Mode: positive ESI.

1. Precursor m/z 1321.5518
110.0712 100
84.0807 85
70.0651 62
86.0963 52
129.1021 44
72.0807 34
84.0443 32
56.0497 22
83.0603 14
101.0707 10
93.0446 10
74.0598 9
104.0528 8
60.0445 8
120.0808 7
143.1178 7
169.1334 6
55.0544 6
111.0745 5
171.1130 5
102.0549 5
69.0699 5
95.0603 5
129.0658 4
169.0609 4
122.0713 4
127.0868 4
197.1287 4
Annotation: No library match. Formula: undetermined. By mass alone: 169.1334 C9H17N2O+, 143.1178 C7H15N2O+, 129.1021 C6H13N2O+, 120.0808 C8H10N+, 110.0712 C5H8N3+, 101.0707 C4H9N2O+, 93.0446 C5H5N2+, 86.0963 C5H12N+, 84.0807 C5H10N+, 84.0443 C4H6NO+, 83.0603 C4H7N2+, 74.0598 C3H8NO+, 72.0807 C4H10N+, 70.0651 C4H8N+, 60.0445 C2H6NO+, 56.0497 C3H6N+, 55.0544 C4H7+. tR 4.1 min.

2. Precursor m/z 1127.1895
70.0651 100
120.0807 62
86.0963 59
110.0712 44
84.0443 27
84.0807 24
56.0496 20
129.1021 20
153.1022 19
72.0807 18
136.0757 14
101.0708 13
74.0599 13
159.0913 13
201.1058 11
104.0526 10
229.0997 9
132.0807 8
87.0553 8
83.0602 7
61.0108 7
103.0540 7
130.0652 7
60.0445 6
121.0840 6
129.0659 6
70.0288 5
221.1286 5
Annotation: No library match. Formula: undetermined. By mass alone: 159.0913 C10H11N2+, 153.1022 C8H13N2O+, 136.0757 C8H10NO+, 132.0807 C9H10N+, 130.0652 C9H8N+, 129.1021 C6H13N2O+, 129.0659 C5H9N2O2+, 120.0807 C8H10N+, 110.0712 C5H8N3+, 103.0540 C8H7+, 101.0708 C4H9N2O+, 87.0553 C3H7N2O+, 86.0963 C5H12N+, 84.0807 C5H10N+, 84.0443 C4H6NO+, 83.0602 C4H7N2+, 74.0599 C3H8NO+, 72.0807 C4H10N+, 70.0651 C4H8N+, 70.0288 C3H4NO+, 60.0445 C2H6NO+, 56.0496 C3H6N+. tR 5.0 min.

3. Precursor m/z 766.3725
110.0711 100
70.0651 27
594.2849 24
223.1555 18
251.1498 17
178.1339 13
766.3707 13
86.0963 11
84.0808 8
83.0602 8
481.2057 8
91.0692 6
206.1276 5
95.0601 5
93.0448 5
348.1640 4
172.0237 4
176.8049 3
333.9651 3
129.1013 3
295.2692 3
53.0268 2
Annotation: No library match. Formula: undetermined. By mass alone: 110.0711 C5H8N3+, 86.0963 C5H12N+, 84.0808 C5H10N+, 83.0602 C4H7N2+, 70.0651 C4H8N+. tR 3.6 min.

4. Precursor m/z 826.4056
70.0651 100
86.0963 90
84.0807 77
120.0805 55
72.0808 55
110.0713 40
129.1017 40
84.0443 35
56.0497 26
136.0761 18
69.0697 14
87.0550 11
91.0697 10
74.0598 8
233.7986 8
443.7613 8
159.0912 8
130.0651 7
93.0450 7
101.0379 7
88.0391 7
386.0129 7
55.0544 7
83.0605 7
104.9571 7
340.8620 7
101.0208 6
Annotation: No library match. Formula: undetermined. By mass alone: 159.0912 C10H11N2+, 136.0761 C8H10NO+, 130.0651 C9H8N+, 120.0805 C8H10N+, 110.0713 C5H8N3+, 101.0379 C8H5+, 93.0450 C5H5N2+, 88.0391 C3H6NO2+, 87.0550 C3H7N2O+, 86.0963 C5H12N+, 84.0807 C5H10N+, 84.0443 C4H6NO+, 83.0605 C4H7N2+, 74.0598 C3H8NO+, 72.0808 C4H10N+, 70.0651 C4H8N+, 69.0697 C5H9+, 56.0497 C3H6N+, 55.0544 C4H7+. tR 5.3 min.

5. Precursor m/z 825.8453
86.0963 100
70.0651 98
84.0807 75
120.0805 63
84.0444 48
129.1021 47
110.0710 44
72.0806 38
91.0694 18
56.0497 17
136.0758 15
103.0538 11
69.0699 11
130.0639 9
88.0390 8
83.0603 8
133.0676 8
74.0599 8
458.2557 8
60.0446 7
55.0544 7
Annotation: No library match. Formula: undetermined. By mass alone: 136.0758 C8H10NO+, 129.1021 C6H13N2O+, 120.0805 C8H10N+, 110.0710 C5H8N3+, 103.0538 C8H7+, 88.0390 C3H6NO2+, 86.0963 C5H12N+, 84.0807 C5H10N+, 84.0444 C4H6NO+, 83.0603 C4H7N2+, 74.0599 C3H8NO+, 72.0806 C4H10N+, 70.0651 C4H8N+, 69.0699 C5H9+, 60.0446 C2H6NO+, 56.0497 C3H6N+, 55.0544 C4H7+. tR 5.3 min.

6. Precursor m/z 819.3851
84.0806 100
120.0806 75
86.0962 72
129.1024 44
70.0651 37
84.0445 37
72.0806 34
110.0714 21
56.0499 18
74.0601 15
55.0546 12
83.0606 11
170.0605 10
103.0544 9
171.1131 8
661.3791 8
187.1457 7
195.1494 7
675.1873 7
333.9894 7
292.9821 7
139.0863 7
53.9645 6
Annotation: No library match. Formula: undetermined. By mass alone: 171.1131 C8H15N2O2+, 139.0863 C7H11N2O+, 129.1024 C6H13N2O+, 120.0806 C8H10N+, 110.0714 C5H8N3+, 103.0544 C8H7+, 86.0962 C5H12N+, 84.0806 C5H10N+, 84.0445 C4H6NO+, 83.0606 C4H7N2+, 74.0601 C3H8NO+, 72.0806 C4H10N+, 70.0651 C4H8N+, 56.0499 C3H6N+, 55.0546 C4H7+. tR 4.7 min.

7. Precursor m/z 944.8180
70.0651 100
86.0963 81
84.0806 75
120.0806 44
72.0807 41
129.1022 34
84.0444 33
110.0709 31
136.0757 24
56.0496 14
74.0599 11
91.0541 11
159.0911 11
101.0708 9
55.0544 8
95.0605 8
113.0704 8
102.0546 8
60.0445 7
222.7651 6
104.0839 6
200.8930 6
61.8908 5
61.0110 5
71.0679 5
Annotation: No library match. Formula: undetermined. By mass alone: 159.0911 C10H11N2+, 136.0757 C8H10NO+, 129.1022 C6H13N2O+, 120.0806 C8H10N+, 113.0704 C5H9N2O+, 110.0709 C5H8N3+, 102.0546 C4H8NO2+, 101.0708 C4H9N2O+, 95.0605 C5H7N2+, 91.0541 C7H7+, 86.0963 C5H12N+, 84.0806 C5H10N+, 84.0444 C4H6NO+, 74.0599 C3H8NO+, 72.0807 C4H10N+, 70.0651 C4H8N+, 60.0445 C2H6NO+, 56.0496 C3H6N+, 55.0544 C4H7+. tR 5.3 min.

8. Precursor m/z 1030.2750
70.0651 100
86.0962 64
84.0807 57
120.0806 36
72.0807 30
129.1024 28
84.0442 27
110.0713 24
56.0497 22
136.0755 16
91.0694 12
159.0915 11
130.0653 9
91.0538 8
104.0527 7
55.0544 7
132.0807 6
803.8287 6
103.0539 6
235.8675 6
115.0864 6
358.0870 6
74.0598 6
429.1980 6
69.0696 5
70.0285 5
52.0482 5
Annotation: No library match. Formula: undetermined. By mass alone: 159.0915 C10H11N2+, 136.0755 C8H10NO+, 132.0807 C9H10N+, 130.0653 C9H8N+, 129.1024 C6H13N2O+, 120.0806 C8H10N+, 115.0864 C5H11N2O+, 110.0713 C5H8N3+, 103.0539 C8H7+, 91.0538 C7H7+, 86.0962 C5H12N+, 84.0807 C5H10N+, 84.0442 C4H6NO+, 74.0598 C3H8NO+, 72.0807 C4H10N+, 70.0651 C4H8N+, 69.0696 C5H9+, 56.0497 C3H6N+, 55.0544 C4H7+. tR 5.1 min.

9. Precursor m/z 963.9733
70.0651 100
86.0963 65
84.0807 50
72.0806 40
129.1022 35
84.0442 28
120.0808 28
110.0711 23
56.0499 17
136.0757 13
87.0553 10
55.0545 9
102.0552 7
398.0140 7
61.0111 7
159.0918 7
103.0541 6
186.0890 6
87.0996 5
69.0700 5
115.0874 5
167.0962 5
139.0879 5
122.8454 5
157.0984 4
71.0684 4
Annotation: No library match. Formula: undetermined. By mass alone: 159.0918 C10H11N2+, 136.0757 C8H10NO+, 129.1022 C6H13N2O+, 120.0808 C8H10N+, 110.0711 C5H8N3+, 103.0541 C8H7+, 102.0552 C4H8NO2+, 87.0553 C3H7N2O+, 86.0963 C5H12N+, 84.0807 C5H10N+, 84.0442 C4H6NO+, 72.0806 C4H10N+, 70.0651 C4H8N+, 69.0700 C5H9+, 56.0499 C3H6N+, 55.0545 C4H7+. tR 5.0 min.

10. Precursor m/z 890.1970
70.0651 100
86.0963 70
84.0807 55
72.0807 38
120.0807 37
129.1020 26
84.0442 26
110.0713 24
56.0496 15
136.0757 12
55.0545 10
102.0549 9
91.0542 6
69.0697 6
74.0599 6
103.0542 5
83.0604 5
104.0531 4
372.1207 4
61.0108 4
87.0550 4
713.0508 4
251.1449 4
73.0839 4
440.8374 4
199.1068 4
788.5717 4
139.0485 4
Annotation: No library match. Formula: undetermined. By mass alone: 136.0757 C8H10NO+, 129.1020 C6H13N2O+, 120.0807 C8H10N+, 110.0713 C5H8N3+, 103.0542 C8H7+, 102.0549 C4H8NO2+, 91.0542 C7H7+, 86.0963 C5H12N+, 84.0807 C5H10N+, 84.0442 C4H6NO+, 74.0599 C3H8NO+, 72.0807 C4H10N+, 70.0651 C4H8N+, 69.0697 C5H9+, 56.0496 C3H6N+, 55.0545 C4H7+. tR 5.3 min.

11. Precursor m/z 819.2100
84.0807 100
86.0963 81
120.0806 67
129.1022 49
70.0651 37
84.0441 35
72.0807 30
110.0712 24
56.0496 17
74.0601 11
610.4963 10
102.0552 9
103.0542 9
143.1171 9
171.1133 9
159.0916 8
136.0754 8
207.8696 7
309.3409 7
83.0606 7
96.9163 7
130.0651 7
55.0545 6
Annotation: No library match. Formula: undetermined. By mass alone: 159.0916 C10H11N2+, 136.0754 C8H10NO+, 130.0651 C9H8N+, 129.1022 C6H13N2O+, 120.0806 C8H10N+, 110.0712 C5H8N3+, 103.0542 C8H7+, 102.0552 C4H8NO2+, 86.0963 C5H12N+, 84.0807 C5H10N+, 84.0441 C4H6NO+, 83.0606 C4H7N2+, 74.0601 C3H8NO+, 72.0807 C4H10N+, 70.0651 C4H8N+, 56.0496 C3H6N+, 55.0545 C4H7+. tR 4.7 min.

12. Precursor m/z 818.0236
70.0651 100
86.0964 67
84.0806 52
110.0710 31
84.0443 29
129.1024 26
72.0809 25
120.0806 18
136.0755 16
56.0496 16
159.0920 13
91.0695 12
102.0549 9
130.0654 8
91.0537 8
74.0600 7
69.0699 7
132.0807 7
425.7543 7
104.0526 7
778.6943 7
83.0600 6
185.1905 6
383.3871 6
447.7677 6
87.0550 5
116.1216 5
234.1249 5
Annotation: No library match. Formula: undetermined. By mass alone: 159.0920 C10H11N2+, 136.0755 C8H10NO+, 132.0807 C9H10N+, 130.0654 C9H8N+, 129.1024 C6H13N2O+, 120.0806 C8H10N+, 110.0710 C5H8N3+, 102.0549 C4H8NO2+, 91.0537 C7H7+, 87.0550 C3H7N2O+, 86.0964 C5H12N+, 84.0806 C5H10N+, 84.0443 C4H6NO+, 83.0600 C4H7N2+, 74.0600 C3H8NO+, 72.0809 C4H10N+, 70.0651 C4H8N+, 69.0699 C5H9+, 56.0496 C3H6N+. tR 5.1 min.

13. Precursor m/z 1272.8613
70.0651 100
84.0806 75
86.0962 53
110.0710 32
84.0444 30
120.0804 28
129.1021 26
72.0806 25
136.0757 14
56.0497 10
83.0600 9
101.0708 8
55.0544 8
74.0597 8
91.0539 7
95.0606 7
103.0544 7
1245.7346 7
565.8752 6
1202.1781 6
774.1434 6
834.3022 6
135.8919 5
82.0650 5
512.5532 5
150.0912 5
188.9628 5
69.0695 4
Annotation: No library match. Formula: undetermined. By mass alone: 136.0757 C8H10NO+, 129.1021 C6H13N2O+, 120.0804 C8H10N+, 110.0710 C5H8N3+, 103.0544 C8H7+, 101.0708 C4H9N2O+, 95.0606 C5H7N2+, 91.0539 C7H7+, 86.0962 C5H12N+, 84.0806 C5H10N+, 84.0444 C4H6NO+, 83.0600 C4H7N2+, 82.0650 C5H8N+, 74.0597 C3H8NO+, 72.0806 C4H10N+, 70.0651 C4H8N+, 56.0497 C3H6N+, 55.0544 C4H7+. tR 4.9 min.

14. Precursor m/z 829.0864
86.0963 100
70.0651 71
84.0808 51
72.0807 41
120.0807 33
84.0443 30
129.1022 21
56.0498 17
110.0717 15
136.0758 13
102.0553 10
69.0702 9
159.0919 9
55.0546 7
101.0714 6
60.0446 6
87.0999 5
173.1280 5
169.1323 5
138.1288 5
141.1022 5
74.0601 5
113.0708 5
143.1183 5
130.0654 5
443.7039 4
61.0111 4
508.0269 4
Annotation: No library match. Formula: undetermined. By mass alone: 173.1280 C8H17N2O2+, 159.0919 C10H11N2+, 136.0758 C8H10NO+, 129.1022 C6H13N2O+, 120.0807 C8H10N+, 102.0553 C4H8NO2+, 101.0714 C4H9N2O+, 86.0963 C5H12N+, 84.0808 C5H10N+, 84.0443 C4H6NO+, 72.0807 C4H10N+, 70.0651 C4H8N+, 69.0702 C5H9+, 60.0446 C2H6NO+, 56.0498 C3H6N+, 55.0546 C4H7+. tR 5.1 min.

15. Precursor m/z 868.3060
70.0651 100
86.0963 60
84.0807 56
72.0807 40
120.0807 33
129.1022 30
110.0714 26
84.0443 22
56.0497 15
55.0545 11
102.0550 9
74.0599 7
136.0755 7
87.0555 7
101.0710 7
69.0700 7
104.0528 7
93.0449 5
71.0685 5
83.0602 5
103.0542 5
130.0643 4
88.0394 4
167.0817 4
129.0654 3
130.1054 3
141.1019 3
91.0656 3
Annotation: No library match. Formula: undetermined. By mass alone: 136.0755 C8H10NO+, 129.1022 C6H13N2O+, 120.0807 C8H10N+, 110.0714 C5H8N3+, 102.0550 C4H8NO2+, 101.0710 C4H9N2O+, 93.0449 C5H5N2+, 87.0555 C3H7N2O+, 86.0963 C5H12N+, 84.0807 C5H10N+, 84.0443 C4H6NO+, 74.0599 C3H8NO+, 72.0807 C4H10N+, 70.0651 C4H8N+, 69.0700 C5H9+, 56.0497 C3H6N+, 55.0545 C4H7+. tR 5.3 min.

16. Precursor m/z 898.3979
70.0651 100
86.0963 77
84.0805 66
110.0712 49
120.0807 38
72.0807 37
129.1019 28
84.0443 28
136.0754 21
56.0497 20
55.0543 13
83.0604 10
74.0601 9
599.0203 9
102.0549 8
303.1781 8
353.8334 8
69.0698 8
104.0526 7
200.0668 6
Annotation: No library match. Formula: undetermined. By mass alone: 136.0754 C8H10NO+, 129.1019 C6H13N2O+, 120.0807 C8H10N+, 110.0712 C5H8N3+, 102.0549 C4H8NO2+, 86.0963 C5H12N+, 84.0805 C5H10N+, 84.0443 C4H6NO+, 83.0604 C4H7N2+, 74.0601 C3H8NO+, 72.0807 C4H10N+, 70.0651 C4H8N+, 69.0698 C5H9+, 56.0497 C3H6N+, 55.0543 C4H7+. tR 5.3 min.

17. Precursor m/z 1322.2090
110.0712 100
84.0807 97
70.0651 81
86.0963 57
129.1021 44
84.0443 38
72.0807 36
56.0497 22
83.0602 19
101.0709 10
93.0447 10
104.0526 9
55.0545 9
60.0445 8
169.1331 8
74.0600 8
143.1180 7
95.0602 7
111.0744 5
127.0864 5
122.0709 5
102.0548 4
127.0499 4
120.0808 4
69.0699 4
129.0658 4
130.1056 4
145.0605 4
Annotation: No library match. Formula: undetermined. By mass alone: 169.1331 C9H17N2O+, 143.1180 C7H15N2O+, 129.1021 C6H13N2O+, 110.0712 C5H8N3+, 101.0709 C4H9N2O+, 95.0602 C5H7N2+, 93.0447 C5H5N2+, 86.0963 C5H12N+, 84.0807 C5H10N+, 84.0443 C4H6NO+, 83.0602 C4H7N2+, 74.0600 C3H8NO+, 72.0807 C4H10N+, 70.0651 C4H8N+, 60.0445 C2H6NO+, 56.0497 C3H6N+, 55.0545 C4H7+. tR 4.1 min.

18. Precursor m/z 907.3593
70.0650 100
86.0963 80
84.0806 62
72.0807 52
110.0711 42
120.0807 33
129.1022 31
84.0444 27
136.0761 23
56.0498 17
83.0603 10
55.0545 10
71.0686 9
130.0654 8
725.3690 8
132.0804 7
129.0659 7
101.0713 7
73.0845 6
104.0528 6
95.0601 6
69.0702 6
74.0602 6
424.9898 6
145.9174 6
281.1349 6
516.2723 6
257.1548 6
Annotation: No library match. Formula: undetermined. By mass alone: 136.0761 C8H10NO+, 132.0804 C9H10N+, 130.0654 C9H8N+, 129.1022 C6H13N2O+, 129.0659 C5H9N2O2+, 120.0807 C8H10N+, 110.0711 C5H8N3+, 101.0713 C4H9N2O+, 95.0601 C5H7N2+, 86.0963 C5H12N+, 84.0806 C5H10N+, 84.0444 C4H6NO+, 83.0603 C4H7N2+, 74.0602 C3H8NO+, 72.0807 C4H10N+, 70.0650 C4H8N+, 69.0702 C5H9+, 56.0498 C3H6N+, 55.0545 C4H7+. tR 5.2 min.

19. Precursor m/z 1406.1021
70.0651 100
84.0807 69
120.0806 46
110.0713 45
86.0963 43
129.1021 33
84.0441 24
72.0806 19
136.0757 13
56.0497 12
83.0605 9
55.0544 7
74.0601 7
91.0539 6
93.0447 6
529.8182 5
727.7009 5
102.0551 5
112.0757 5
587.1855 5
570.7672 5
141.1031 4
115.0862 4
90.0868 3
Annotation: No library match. Formula: undetermined. By mass alone: 136.0757 C8H10NO+, 129.1021 C6H13N2O+, 120.0806 C8H10N+, 110.0713 C5H8N3+, 102.0551 C4H8NO2+, 93.0447 C5H5N2+, 91.0539 C7H7+, 86.0963 C5H12N+, 84.0807 C5H10N+, 84.0441 C4H6NO+, 83.0605 C4H7N2+, 74.0601 C3H8NO+, 72.0806 C4H10N+, 70.0651 C4H8N+, 56.0497 C3H6N+, 55.0544 C4H7+. tR 4.8 min.

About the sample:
Organism or sample type: Mus musculus
Acquired on: Q Exactive
This injection: genotype: Baat knockout; material: kidney; extract: 70% methanol
Dataset: BAAT knockout mouse metabolome
MassIVE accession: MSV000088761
